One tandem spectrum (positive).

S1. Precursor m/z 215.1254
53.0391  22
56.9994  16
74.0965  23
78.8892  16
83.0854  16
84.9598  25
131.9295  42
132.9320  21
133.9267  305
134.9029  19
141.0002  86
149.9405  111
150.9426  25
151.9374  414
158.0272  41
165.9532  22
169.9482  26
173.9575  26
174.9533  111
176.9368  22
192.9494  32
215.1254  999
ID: Ion formula probably C9H20NaO4+. Another ion of the same compound would help confirm this. RT = 2.0 min

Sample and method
Source: Mus musculus
Acquired on: Q Exactive
This injection: treatment: sleep deprivation; extract: methanol-water (4:1); material: serum; method: C18 reverse phase, positive mode, Q Exactive; strain: C57BL/6N
Title: ONR Primary - plasma
